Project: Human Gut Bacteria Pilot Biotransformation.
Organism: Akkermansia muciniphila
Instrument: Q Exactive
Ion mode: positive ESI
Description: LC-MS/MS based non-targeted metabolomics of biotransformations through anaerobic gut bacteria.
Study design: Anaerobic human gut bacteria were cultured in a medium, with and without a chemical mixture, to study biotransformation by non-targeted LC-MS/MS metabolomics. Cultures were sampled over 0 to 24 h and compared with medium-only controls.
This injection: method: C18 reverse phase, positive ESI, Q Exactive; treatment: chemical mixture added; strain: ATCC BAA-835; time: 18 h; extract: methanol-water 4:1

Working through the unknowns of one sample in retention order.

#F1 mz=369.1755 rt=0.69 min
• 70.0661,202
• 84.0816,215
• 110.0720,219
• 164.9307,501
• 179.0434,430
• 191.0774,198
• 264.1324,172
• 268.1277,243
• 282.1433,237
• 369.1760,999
Likely formula C14H26N4O6 ([M+Na]+, ion C14H26N4NaO6+).
Peak assignments: m/z 70.0661 C4H8N+; m/z 84.0816 C5H10N+; m/z 110.0720 C5H8N3+; m/z 179.0434 C6H8N2NaO3+; m/z 191.0774 C5H11N4O4+; m/z 264.1324 C11H19N3NaO3+; m/z 268.1277 C10H19N3NaO4+; m/z 282.1433 C11H21N3NaO4+; m/z 369.1760 C14H26N4NaO6+ precursor

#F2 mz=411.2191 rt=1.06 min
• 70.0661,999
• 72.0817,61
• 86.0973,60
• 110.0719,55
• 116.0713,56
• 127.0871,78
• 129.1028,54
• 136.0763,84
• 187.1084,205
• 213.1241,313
Small ions: 136.0763 C8H10NO+, 129.1028 C6H13N2O+, 127.0871 C6H11N2O+, 116.0713 C5H10NO2+, 110.0719 C5H8N3+, 86.0973 C5H12N+. Formula: undetermined. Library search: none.

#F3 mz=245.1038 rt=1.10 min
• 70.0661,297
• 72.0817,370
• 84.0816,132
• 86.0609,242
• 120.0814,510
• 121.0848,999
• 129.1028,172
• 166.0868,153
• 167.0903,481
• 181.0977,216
Small ions: 129.1028 C6H13N2O+, 120.0814 C8H10N+, 86.0609 C4H8NO+, 84.0816 C5H10N+. Commonly read as 120.0814 (phenylalanine immonium), though other structures fit. Formula: undetermined. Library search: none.

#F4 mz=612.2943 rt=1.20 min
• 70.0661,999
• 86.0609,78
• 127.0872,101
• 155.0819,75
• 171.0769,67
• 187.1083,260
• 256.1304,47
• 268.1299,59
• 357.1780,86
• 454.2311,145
Small ions: 171.0769 C7H11N2O3+, 155.0819 C7H11N2O2+, 127.0872 C6H11N2O+, 86.0609 C4H8NO+. Formula: undetermined. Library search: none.

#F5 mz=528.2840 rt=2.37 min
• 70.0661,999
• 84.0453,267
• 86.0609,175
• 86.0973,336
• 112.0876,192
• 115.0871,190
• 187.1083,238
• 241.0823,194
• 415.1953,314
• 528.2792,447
Small ions: 115.0871 C5H11N2O+, 112.0876 C5H10N3+, 86.0973 C5H12N+, 86.0609 C4H8NO+, 84.0453 C4H6NO+. Commonly read as 86.0973 (leucine or isoleucine immonium), 84.0453 (glutamate or glutamine fragment), though other structures fit. Formula: undetermined. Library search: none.

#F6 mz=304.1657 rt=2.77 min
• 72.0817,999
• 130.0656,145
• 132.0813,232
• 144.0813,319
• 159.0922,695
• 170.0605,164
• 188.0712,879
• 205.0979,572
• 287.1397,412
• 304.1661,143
[M+H]+ of C16H21N3O3; probably Val-trp, CC(C)C(N)C(=O)NC(Cc1c[nH]c2ccccc12)C(=O)O or a near isomer.
Possible structures for C16H21N3O3 [M+H]+ (probability): Val-trp, CC(C)C(N)C(=O)NC(Cc1c[nH]c2ccccc12)C(=O)O: 0.75; tryptophylvaline, CC(C)C(NC(=O)C(N)Cc1c[nH]c2ccccc12)C(=O)O: 0.04; 2-(2-aminopentanoylamino)-3-(1H-indol-3-yl)propanoic acid, CCCC(N)C(=O)NC(Cc1c[nH]c2ccccc12)C(=O)O: 0.03; not listed: 0.18
Peak assignments: m/z 72.0817 C4H10N+; m/z 130.0656 C9H8N+; m/z 132.0813 C9H10N+; m/z 144.0813 C10H10N+; m/z 159.0922 C10H11N2+; m/z 170.0605 C11H8NO+; m/z 188.0712 C11H10NO2+; m/z 205.0979 C11H13N2O2+; m/z 287.1397 C16H19N2O3+; m/z 304.1661 C16H22N3O3+ precursor

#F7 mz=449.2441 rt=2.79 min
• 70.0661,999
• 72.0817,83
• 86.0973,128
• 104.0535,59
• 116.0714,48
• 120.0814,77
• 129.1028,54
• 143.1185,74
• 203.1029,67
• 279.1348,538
Small ions: 143.1185 C7H15N2O+, 129.1028 C6H13N2O+, 120.0814 C8H10N+, 86.0973 C5H12N+. Formula: undetermined. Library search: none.

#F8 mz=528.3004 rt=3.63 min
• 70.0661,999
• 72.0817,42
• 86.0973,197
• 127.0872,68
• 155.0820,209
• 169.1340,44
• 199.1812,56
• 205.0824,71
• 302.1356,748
Small ions: 155.0820 C7H11N2O2+, 127.0872 C6H11N2O+, 86.0973 C5H12N+. Commonly read as 86.0973 (leucine or isoleucine immonium), though other structures fit. Formula: undetermined. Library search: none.
